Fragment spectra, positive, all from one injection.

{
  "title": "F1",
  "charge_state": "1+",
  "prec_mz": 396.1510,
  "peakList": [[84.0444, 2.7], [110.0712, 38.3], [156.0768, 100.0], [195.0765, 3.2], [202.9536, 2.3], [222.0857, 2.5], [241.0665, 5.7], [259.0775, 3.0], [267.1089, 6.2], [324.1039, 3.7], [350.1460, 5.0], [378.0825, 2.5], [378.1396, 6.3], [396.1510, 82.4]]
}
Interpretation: [M+H-H2O]+ of C16H23N5O8; a weak lead is NC(CCC(=O)O)C(=O)NC(CCC(=O)O)C(=O)NC(Cc1cnc[nH]1)C(=O)O or something close to it. Estimated probability 0.52. tR 3.3 min.
Candidates, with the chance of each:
- NC(CCC(=O)O)C(=O)NC(CCC(=O)O)C(=O)NC(Cc1cnc[nH]1)C(=O)O as [M+H-H2O]+ (0.30)
- O=C(O)CCC(NC(=O)C1CCC(=O)N1)C(=O)NC(Cc1cnc[nH]1)C(=O)O as [M+H]+ (in silico) (0.09)
- other (0.61)
Peak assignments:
- m/z 396.1510 C16H22N5O7+ (precursor)
- m/z 378.1396 C16H20N5O6+
- m/z 350.1460 C15H20N5O5+
- m/z 267.1089 C11H15N4O4+
- m/z 156.0768 C6H10N3O2+
- m/z 110.0712 C5H8N3+

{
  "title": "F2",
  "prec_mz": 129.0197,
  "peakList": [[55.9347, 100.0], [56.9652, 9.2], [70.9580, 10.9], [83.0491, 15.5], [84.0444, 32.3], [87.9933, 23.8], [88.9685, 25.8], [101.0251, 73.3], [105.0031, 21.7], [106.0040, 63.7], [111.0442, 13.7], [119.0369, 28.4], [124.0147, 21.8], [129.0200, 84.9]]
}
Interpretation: Mass differences fit CO to 101.0251. No formula scored well. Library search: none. tR 3.3 min.

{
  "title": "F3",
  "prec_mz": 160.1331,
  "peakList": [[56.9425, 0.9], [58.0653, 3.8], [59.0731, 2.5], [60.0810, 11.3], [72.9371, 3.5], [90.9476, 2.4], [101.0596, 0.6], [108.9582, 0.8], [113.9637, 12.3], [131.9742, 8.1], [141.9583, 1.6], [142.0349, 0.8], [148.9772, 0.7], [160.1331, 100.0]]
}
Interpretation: Best ion formula, uncertain: C8H18NO2+. tR 3.3 min.

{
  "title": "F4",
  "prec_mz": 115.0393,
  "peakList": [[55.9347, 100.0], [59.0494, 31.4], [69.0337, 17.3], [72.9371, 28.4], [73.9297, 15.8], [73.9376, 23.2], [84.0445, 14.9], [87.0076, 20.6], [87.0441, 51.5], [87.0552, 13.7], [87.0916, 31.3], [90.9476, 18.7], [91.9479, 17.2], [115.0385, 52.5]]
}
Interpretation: Mass differences fit CO to 87.0441, C2H4 to 87.0076, CH2O2 to 69.0337. Fragments with one fitting formula: 87.0441 C4H7O2+, 87.0076 C3H3O3+, 69.0337 C4H5O+, 59.0494 C3H7O+. No formula scored well. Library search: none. tR 3.3 min.

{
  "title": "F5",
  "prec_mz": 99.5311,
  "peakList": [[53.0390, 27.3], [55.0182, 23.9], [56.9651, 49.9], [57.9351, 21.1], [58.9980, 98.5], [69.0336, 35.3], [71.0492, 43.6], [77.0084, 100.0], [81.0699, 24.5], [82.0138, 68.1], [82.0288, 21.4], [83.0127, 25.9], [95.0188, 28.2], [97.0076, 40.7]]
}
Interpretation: No formula scored well. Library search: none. tR 3.3 min.

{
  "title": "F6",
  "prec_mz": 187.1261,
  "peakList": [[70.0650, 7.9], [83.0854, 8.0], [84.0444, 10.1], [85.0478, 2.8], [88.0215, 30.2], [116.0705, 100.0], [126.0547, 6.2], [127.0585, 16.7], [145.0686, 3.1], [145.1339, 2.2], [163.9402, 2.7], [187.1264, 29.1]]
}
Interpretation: Best ion formula, uncertain: C9H19N2S+. This scan alone may not settle the call. Some main peaks are unassigned, so the spectrum may be mixed. tR 3.3 min.

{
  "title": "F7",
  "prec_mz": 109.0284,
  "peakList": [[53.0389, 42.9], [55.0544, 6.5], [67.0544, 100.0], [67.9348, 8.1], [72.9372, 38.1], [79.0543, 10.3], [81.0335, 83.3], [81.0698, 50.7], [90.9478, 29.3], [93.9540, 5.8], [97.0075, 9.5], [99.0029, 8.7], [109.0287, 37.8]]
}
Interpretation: Composition C6H5O2+; not identified further. Possibly formed in the source. tR 3.3 min.

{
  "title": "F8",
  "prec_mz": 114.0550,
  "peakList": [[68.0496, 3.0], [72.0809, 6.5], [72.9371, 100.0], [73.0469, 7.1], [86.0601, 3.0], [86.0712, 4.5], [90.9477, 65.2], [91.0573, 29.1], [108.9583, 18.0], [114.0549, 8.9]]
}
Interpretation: Composition C5H8NO2+; not identified further. This scan alone may not settle the call. Some main peaks are unassigned, so the spectrum may be mixed. tR 3.4 min.

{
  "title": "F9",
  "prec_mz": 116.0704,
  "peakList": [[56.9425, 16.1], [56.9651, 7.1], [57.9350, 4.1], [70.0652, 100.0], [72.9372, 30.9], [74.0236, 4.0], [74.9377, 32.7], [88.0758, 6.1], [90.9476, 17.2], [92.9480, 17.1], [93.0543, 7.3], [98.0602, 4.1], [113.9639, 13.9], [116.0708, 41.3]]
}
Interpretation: Composition C5H10NO2+; not identified further. Possibly formed in the source. tR 3.4 min.

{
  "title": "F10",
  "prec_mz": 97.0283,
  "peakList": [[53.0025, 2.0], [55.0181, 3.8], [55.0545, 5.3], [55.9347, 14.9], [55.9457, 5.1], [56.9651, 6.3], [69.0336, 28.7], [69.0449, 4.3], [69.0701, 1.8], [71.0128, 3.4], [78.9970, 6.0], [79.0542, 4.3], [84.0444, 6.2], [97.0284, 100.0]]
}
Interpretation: Best ion formula, uncertain: C5H5O2+. Possibly formed in the source. tR 3.4 min.

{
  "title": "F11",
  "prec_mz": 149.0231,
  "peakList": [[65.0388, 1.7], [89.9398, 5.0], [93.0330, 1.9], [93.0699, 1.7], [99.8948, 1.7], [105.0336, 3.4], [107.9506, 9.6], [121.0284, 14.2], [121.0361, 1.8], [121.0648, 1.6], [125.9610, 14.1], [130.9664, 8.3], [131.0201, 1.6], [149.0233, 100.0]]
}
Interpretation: Likely inorganic or metal-containing ion. Estimated probability 0.80. tR 3.5 min.

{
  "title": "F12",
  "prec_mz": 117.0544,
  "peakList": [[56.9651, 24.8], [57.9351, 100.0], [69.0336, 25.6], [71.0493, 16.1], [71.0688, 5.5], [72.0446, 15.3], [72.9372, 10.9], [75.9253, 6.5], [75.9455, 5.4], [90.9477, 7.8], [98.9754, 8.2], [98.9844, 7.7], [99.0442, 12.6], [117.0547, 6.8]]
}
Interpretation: Ion C5H9O3+, likely [M+H]+ of C5H8O3; structure open. tR 3.5 min.

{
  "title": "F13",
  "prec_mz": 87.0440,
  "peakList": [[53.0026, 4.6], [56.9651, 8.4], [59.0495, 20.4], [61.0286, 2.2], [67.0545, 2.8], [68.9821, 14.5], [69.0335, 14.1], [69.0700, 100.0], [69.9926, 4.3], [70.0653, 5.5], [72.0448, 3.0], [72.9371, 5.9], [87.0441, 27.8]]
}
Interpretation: Composition C4H7O2+; not identified further. This scan alone may not settle the call. tR 3.5 min.

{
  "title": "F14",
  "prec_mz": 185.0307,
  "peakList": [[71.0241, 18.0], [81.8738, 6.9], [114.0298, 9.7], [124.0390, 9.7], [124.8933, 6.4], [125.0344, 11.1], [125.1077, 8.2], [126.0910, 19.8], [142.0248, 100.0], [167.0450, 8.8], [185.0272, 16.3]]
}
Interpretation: Ion C5H5N4O4+, likely [M+H]+ of C5H4N4O4; structure open. Estimated probability 0.72. tR 3.5 min.
Candidates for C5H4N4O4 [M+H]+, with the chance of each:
- 5-Hydroxyisourate, O=C1N=C(O)C2(O)NC(O)=NC2=N1 (0.32)
- 1,3,6,8-Tetraazaspiro[4.4]nonane-2,4,7,9-tetrone, O=C1NC(=O)C2(N1)NC(=O)NC2=O (0.20)
- 7-hydroxy-3,9-dihydropurine-2,6,8-trione, O=c1[nH]c(=O)c2c([nH]1)[nH]c(=O)n2O (0.15)
- 9-hydroxy-3,7-dihydropurine-2,6,8-trione, O=c1[nH]c(=O)c2[nH]c(=O)n(O)c2[nH]1 (0.10)
- 4-hydroxy-3,9-dihydropurine-2,6,8-trione, O=C1N=C2C(=O)NC(=O)NC2(O)N1 (0.06)
- other (0.17)
Peak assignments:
- m/z 142.0248 C4H4N3O3+
- m/z 114.0298 C3H4N3O2+
- m/z 71.0241 C2H3N2O+

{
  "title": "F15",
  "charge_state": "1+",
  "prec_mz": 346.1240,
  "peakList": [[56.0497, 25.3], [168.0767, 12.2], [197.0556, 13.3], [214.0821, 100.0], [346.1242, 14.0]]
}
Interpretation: Tentatively 3-(3-amino-3-carboxypropyl)uridine, NC(CCn1c(=O)ccn(C2OC(CO)C(O)C2O)c1=O)C(=O)O (C13H19N3O8, [M+H]+). Estimated probability 0.66. tR 3.5 min.
Candidates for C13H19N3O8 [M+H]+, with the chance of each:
- 3-(3-amino-3-carboxypropyl)uridine, NC(CCn1c(=O)ccn(C2OC(CO)C(O)C2O)c1=O)C(=O)O (0.66)
- other (0.34)
Peak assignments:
- m/z 346.1242 C13H20N3O8+ (precursor)
- m/z 214.0821 C8H12N3O4+
- m/z 197.0556 C8H9N2O4+
- m/z 168.0767 C7H10N3O2+
- m/z 56.0497 C3H6N+

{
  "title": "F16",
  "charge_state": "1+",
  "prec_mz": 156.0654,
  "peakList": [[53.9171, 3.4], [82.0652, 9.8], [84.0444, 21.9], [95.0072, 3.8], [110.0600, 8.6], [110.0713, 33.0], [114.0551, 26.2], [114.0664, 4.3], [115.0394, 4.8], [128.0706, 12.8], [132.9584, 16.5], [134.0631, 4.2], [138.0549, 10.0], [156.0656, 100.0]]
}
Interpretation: Composition C7H10NO3+; not identified further. Estimated probability 0.99. tR 3.5 min.
Peak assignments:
- m/z 156.0656 C7H10NO3+ (precursor)
- m/z 138.0549 C7H8NO2+
- m/z 128.0706 C6H10NO2+
- m/z 115.0394 C5H7O3+
- m/z 114.0551 C5H8NO2+
- m/z 110.0600 C6H8NO+
- m/z 84.0444 C4H6NO+
- m/z 82.0652 C5H8N+

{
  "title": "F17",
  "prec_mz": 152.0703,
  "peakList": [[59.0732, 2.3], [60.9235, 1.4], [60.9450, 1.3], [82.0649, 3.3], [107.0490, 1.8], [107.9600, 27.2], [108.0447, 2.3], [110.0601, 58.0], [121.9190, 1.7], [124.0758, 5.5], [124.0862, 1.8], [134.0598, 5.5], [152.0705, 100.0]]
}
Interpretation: Likely Acetaminophen, CC(=O)Nc1ccc(O)cc1 (C8H9NO2, [M+H]+). Estimated probability 0.71. tR 3.5 min.
Candidates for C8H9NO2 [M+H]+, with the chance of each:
- Acetaminophen, CC(=O)Nc1ccc(O)cc1 (0.71)
- other (0.29)
Peak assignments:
- m/z 152.0705 C8H10NO2+ (precursor)
- m/z 134.0598 C8H8NO+
- m/z 124.0758 C7H10NO+
- m/z 110.0601 C6H8NO+
- m/z 82.0649 C5H8N+

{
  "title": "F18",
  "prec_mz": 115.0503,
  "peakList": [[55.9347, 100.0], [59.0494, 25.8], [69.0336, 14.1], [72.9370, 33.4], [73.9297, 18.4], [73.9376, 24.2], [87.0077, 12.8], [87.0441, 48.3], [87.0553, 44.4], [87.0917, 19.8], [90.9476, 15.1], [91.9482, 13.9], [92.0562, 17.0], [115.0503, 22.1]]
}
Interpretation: Ion C4H7N2O2+, likely [M+H]+ of C4H6N2O2; structure open. Some main peaks are unassigned, so the spectrum may be mixed. tR 3.5 min.

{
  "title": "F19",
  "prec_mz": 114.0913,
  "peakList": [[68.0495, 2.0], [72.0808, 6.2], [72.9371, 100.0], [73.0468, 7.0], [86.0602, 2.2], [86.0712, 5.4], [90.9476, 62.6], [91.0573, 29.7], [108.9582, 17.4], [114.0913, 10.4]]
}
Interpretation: Composition C6H12NO+; not identified further. This ion alone may not settle the call. Some main peaks are unassigned, so the spectrum may be mixed. tR 3.5 min.

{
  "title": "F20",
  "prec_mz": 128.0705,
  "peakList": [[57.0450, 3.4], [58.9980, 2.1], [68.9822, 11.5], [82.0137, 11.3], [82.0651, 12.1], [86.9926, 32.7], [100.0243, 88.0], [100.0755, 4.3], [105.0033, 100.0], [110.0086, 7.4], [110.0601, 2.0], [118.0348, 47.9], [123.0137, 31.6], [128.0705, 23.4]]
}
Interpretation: Best ion formula, uncertain: C6H10NO2+. Some main peaks are unassigned, so the spectrum may be mixed. tR 3.5 min.

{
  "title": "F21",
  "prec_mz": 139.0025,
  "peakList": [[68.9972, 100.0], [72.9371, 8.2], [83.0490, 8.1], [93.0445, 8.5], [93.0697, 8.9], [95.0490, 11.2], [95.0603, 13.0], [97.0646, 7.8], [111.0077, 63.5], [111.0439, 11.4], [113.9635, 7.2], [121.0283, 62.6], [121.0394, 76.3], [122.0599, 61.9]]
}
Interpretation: Composition C6H3O4+; not identified further. This scan alone may not settle the call. tR 3.5 min.

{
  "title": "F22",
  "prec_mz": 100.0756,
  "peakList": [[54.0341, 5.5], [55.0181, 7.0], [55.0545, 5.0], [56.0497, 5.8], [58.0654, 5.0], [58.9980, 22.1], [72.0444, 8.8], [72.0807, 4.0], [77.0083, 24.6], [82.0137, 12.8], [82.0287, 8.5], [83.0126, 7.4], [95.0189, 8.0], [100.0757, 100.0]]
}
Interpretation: Composition C5H10NO+; not identified further. tR 3.6 min.

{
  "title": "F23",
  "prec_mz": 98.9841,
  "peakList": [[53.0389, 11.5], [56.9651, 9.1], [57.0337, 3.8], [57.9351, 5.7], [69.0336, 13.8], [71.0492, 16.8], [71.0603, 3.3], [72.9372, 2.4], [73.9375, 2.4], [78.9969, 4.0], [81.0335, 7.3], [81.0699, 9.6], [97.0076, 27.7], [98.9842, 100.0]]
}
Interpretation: No formula scored well. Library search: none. tR 3.6 min.

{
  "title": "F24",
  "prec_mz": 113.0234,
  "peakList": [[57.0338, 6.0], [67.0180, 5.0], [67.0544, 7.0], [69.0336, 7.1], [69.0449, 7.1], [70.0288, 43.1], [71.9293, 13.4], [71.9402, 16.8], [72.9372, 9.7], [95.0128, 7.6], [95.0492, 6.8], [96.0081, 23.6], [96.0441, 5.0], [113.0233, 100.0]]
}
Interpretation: Ion C5H5O3+, likely [M+H]+ of C5H4O3; structure open. tR 3.6 min.

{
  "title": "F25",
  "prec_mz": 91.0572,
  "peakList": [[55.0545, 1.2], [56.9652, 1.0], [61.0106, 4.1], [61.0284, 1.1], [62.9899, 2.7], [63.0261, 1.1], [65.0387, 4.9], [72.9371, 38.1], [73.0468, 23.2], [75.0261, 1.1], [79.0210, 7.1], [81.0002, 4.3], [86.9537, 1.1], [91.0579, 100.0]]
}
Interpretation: Mass differences fit H2O to 73.0468. No formula scored well. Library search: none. tR 3.6 min.

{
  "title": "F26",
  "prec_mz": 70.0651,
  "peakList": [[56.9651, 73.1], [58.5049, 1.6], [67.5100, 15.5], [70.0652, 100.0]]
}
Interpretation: Composition C4H8N+; not identified further. Possibly formed in the source. tR 3.6 min.

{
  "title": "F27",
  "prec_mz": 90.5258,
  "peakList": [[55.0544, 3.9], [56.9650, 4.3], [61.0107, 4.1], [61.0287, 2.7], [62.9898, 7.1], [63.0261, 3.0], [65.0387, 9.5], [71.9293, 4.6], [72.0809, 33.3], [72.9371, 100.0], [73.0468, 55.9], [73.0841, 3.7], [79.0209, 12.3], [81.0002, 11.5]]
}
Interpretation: No formula scored well. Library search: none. tR 3.6 min.

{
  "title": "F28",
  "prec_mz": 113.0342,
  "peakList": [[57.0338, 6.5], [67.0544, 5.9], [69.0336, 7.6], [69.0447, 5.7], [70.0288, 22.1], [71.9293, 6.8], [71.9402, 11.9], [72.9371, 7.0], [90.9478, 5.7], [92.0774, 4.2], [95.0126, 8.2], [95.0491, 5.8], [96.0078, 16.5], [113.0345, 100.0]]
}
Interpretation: Ion C4H5N2O2+, likely [M+H]+ of C4H4N2O2; structure open. tR 3.6 min.

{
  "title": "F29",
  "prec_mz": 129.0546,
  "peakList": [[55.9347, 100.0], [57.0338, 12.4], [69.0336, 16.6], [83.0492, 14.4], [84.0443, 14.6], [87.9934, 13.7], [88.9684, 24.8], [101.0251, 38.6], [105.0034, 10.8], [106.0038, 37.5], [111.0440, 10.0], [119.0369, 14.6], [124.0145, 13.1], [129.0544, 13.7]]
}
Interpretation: Best ion formula, uncertain: C6H9O3+. This scan alone may not settle the call. Some main peaks are unassigned, so the spectrum may be mixed. tR 3.7 min.

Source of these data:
Organism or sample type: Homo sapiens
Preparation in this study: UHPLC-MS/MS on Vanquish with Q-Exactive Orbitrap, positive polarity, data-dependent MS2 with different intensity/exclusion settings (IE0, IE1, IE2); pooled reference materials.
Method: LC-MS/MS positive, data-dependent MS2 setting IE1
Material: meconium
Title: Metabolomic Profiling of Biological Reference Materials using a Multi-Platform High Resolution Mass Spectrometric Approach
Tags: Metabolomics, Biofluid
